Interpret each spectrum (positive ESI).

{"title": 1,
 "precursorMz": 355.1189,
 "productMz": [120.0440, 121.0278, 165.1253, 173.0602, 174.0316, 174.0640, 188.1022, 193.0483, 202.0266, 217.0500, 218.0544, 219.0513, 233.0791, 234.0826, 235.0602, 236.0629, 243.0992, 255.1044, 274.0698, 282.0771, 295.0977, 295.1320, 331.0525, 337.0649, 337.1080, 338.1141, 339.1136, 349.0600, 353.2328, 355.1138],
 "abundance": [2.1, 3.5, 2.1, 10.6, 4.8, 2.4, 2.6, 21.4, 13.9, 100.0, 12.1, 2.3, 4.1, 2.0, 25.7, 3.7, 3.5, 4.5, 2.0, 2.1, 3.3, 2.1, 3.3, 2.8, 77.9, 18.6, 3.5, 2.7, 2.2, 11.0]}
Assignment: C20H19O6+; most likely C20H18O6 as [M+H]+. No structure assigned. Retention 5.2 min.
Peak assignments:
m/z 173.0602 C11H9O2+ loss of C9H10O4
m/z 202.0266 C11H6O4+•
m/z 217.0500 C12H9O4+ loss of C8H10O2
m/z 235.0602 C12H11O5+ loss of C8H8O
m/z 337.1080 C20H17O5+ loss of H2O
m/z 355.1138 precursor

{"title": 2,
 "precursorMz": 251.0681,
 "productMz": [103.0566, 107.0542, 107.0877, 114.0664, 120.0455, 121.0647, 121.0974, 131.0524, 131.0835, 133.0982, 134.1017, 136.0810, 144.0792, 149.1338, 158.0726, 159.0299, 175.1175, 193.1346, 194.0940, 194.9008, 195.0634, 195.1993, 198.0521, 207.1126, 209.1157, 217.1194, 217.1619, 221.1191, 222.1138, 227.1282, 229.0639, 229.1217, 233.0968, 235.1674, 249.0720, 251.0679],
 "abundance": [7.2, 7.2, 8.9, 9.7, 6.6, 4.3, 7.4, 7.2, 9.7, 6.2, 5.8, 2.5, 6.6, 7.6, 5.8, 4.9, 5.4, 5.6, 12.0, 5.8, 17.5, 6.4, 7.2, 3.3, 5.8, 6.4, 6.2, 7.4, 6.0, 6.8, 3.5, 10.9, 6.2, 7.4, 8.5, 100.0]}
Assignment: Low-mass fragments fit 121.0974 C4H13N2O2+, 121.0647 C8H9O+. No formula scored well. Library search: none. Retention 5.2 min.

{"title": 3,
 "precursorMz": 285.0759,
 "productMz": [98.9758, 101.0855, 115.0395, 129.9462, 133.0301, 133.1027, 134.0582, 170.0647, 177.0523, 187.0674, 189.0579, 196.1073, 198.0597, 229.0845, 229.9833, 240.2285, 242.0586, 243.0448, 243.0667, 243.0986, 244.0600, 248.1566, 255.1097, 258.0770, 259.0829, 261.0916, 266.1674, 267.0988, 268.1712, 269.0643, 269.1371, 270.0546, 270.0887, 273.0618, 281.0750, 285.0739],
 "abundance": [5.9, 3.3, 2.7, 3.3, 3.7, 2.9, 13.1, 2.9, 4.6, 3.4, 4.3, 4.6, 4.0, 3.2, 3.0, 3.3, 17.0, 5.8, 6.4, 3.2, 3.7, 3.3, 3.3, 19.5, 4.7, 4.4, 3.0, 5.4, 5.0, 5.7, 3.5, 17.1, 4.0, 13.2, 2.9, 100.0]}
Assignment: Best ion formula, uncertain: C16H13O5+. Retention 5.3 min.

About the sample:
Organism: Citrus sinensis
Acquired on: maXis 4G
Preparation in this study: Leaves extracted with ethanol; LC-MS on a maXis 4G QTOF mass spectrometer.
Material: leaf
Extract: ethanol
Method: maXis 4G LC-MS
Project: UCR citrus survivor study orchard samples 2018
